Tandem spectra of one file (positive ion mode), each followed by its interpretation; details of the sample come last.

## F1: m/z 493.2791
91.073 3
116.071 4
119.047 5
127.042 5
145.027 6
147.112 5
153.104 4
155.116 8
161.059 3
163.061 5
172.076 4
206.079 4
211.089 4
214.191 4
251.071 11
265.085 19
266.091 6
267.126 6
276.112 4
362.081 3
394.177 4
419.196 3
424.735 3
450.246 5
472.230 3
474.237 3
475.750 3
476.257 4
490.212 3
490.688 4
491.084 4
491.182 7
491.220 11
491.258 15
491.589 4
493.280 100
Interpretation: Fragments with one fitting formula: 147.112 C6H15N2O2+, 116.071 C5H10NO2+. No formula scored well. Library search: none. Retention time: 2.2 min.

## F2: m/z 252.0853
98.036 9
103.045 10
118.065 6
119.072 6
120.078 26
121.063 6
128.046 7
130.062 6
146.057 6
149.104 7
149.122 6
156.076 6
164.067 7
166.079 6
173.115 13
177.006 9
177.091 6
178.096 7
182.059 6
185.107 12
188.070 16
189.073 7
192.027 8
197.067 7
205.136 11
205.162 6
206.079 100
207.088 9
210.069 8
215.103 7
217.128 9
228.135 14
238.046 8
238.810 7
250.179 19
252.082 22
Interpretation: Composition C12H14NO5+; not identified further. A better scan would help confirm this. Retention time: 2.2 min.

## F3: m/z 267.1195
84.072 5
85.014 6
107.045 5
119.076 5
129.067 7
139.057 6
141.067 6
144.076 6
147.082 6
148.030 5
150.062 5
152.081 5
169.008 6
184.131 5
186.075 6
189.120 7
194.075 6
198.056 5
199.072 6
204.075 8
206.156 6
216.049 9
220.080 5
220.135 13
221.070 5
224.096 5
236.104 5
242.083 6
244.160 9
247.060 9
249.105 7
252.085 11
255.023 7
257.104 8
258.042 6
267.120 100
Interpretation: Composition C12H20NaO5+; not identified further. Another ion of the same compound would help confirm this. Retention time: 2.2 min.

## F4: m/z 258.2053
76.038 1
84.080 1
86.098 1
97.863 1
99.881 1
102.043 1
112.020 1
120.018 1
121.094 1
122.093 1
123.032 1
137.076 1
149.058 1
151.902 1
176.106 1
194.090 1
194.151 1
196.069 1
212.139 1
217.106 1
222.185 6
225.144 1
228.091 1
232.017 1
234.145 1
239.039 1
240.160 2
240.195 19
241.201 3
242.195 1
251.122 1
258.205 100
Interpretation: C14H28NO3+; most likely C14H27NO3 as [M+H]+. No structure assigned. Retention time: 2.2 min.
Peak formulas, by exact mass: 258.205 = C14H28NO3+ (precursor) | 240.195 = C14H26NO2+ (H2O lost) | 222.185 = C14H24NO+ (2 H2O lost) | 84.080 = C5H10N+

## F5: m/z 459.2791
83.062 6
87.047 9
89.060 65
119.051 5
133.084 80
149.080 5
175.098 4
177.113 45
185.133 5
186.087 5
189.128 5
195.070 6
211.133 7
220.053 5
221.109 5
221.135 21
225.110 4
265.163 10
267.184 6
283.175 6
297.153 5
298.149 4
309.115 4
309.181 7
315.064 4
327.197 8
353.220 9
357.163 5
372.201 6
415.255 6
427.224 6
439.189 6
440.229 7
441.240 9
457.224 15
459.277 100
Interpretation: Composition C20H43O11+; not identified further. Retention time: 2.3 min.

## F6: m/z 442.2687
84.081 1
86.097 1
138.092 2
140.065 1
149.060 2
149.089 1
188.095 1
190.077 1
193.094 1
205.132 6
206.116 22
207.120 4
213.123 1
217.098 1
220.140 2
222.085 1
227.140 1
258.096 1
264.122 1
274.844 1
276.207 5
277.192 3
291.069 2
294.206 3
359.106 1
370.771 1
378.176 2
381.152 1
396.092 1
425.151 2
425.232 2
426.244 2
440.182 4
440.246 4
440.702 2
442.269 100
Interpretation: Ion formula probably C25H36N3O4+. Retention time: 2.3 min.
Peak formulas, by exact mass: 442.269 = C25H36N3O4+ (precursor) | 294.206 = C17H28NO3+ | 277.192 = C21H25+ | 276.207 = C18H28O2+• | 264.122 = C14H18NO4+ | 213.123 = C10H17N2O3+ | 206.116 = C12H16NO2+ | 205.132 = C12H17N2O+ | 86.097 = C5H12N+ | 84.081 = C5H10N+

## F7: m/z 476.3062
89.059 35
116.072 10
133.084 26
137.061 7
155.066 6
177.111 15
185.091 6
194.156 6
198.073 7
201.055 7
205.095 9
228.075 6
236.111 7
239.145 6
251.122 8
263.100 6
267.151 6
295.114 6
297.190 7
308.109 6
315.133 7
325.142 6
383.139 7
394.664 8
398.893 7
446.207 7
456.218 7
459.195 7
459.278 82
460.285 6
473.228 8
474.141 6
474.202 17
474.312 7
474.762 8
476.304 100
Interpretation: [M+NH4]+ of C20H42O11, probably decaethylene glycol, OCCOCCOCCOCCOCCOCCOCCOCCOCCOCCO. Retention time: 2.3 min.
Candidates for C20H42O11 [M+NH4]+, with the chance of each: decaethylene glycol, OCCOCCOCCOCCOCCOCCOCCOCCOCCOCCO: 0.83 | none of these: 0.17
Peak formulas, by exact mass: 476.304 = C20H46NO11+ (precursor) | 459.278 = C20H43O11+ (NH3 lost) | 297.190 = C13H29O7+ | 236.111 = C9H18NO6+ | 177.111 = C8H17O4+ | 89.059 = C4H9O2+

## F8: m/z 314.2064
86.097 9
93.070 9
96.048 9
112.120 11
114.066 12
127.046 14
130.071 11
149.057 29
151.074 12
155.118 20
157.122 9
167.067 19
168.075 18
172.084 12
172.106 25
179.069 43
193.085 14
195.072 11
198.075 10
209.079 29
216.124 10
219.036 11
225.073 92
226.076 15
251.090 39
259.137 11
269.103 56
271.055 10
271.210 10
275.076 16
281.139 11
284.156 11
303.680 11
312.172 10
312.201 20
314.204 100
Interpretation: Fragments with one fitting formula: 168.075 C7H10N3O2+, 157.122 C9H17O2+, 155.118 C8H15N2O+, 93.070 C7H9+, 86.097 C5H12N+. No formula scored well. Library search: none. Retention time: 2.3 min.

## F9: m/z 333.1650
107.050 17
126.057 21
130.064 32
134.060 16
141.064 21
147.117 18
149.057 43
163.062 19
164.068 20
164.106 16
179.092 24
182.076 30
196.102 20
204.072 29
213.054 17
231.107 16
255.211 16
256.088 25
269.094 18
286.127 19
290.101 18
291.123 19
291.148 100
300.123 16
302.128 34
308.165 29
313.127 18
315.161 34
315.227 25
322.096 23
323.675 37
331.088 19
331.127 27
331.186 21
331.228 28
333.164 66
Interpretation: Fragments with one fitting formula: 147.117 C11H15+, 141.064 C6H9N2O2+, 130.064 C9H8N+. Possible markers: 130.064 (indole methylene). No formula scored well. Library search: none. Retention time: 2.3 min.

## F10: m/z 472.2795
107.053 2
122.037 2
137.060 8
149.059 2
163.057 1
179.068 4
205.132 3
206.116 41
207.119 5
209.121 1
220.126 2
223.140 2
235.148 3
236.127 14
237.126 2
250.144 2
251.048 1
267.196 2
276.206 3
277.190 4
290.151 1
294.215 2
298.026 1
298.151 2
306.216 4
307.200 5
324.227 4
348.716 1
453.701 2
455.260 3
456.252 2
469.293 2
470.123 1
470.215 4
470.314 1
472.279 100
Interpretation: Ion formula probably C26H38N3O5+. Retention time: 2.3 min.
Candidates for C26H37N3O5 [M+H]+, with the chance of each: COc1cc(CCC(=O)NCCCN(CCCCN)C(=O)CCc2ccc(O)cc2)ccc1O (in silico): 0.07 | COc1cc(CCC(=O)NCCCCNCCCNC(=O)CCc2ccc(O)cc2)ccc1O (in silico): 0.03 | none of these: 0.90
Peak formulas, by exact mass: 472.279 = C26H38N3O5+ (precursor) | 324.227 = C17H30N3O3+ | 307.200 = C17H27N2O3+ | 306.216 = C17H28N3O2+ | 294.215 = C16H28N3O2+ | 277.190 = C16H25N2O2+ | 276.206 = C16H26N3O+ | 267.196 = C16H27O3+ | 236.127 = C13H18NO3+ | 235.148 = C18H19+ | 206.116 = C12H16NO2+ | 205.132 = C12H17N2O+ | 149.059 = C9H9O2+ | 137.060 = C8H9O2+

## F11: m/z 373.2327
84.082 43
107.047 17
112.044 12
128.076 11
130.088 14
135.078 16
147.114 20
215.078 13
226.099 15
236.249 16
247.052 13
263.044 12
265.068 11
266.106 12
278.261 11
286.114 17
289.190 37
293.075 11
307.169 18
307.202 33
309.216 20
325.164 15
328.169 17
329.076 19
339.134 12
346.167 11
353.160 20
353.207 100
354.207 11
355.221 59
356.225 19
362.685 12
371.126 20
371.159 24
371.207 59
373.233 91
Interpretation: Neutral losses: H2O to 355.221, CH2O2 + H2O to 309.216. No formula scored well. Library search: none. Retention time: 2.3 min.

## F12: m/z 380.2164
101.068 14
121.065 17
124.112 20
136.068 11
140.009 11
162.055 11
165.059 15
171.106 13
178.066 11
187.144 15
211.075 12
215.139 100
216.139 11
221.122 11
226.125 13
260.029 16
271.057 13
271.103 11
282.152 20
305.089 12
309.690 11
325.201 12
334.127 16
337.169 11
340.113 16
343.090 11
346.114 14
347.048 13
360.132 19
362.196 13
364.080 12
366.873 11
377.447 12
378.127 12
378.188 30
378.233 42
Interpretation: Ion formula probably C19H30N3O5+. A better scan would help confirm this. Some main peaks are unassigned, so the spectrum may be mixed. Retention time: 2.3 min.

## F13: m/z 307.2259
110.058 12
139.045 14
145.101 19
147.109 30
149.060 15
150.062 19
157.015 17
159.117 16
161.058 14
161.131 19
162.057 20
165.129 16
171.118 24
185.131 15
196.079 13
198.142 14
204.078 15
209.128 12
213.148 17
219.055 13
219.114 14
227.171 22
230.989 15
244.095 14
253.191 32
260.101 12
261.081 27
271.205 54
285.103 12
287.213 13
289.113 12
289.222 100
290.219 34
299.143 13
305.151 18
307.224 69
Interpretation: Ion formula probably C19H31O3+. Retention time: 2.4 min.

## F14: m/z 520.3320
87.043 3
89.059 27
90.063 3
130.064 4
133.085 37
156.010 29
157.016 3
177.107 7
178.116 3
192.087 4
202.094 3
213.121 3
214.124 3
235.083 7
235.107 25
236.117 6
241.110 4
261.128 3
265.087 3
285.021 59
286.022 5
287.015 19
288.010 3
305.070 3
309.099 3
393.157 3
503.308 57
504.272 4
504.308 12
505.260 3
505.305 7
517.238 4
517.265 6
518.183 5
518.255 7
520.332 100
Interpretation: Ion formula probably C22H50NO12+. A better scan would help confirm this. Retention time: 2.4 min.

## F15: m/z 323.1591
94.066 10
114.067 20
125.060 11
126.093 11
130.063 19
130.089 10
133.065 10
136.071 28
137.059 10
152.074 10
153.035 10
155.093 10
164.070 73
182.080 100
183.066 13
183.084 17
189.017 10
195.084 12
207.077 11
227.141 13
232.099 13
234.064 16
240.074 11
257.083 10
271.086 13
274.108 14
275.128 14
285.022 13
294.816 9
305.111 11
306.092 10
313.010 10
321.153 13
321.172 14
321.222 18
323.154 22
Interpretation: Ion formula probably C16H23N2O5+. Retention time: 2.4 min.

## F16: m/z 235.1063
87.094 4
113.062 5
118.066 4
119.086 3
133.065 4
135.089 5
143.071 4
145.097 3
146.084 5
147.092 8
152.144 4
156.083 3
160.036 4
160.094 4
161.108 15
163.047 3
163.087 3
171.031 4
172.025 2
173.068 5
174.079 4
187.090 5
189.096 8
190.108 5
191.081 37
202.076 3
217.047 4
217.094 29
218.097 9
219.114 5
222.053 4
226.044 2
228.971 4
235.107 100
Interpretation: Ion formula probably C12H15N2O3+. Retention time: 2.4 min.

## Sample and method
Organism or sample type: Mus musculus
Instrument: maXis
Preparation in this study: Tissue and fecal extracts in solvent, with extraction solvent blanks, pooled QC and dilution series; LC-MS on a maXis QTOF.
Run details: treatment: Streptococcus with saline; material: feces
Study: CalTech murine model autism study
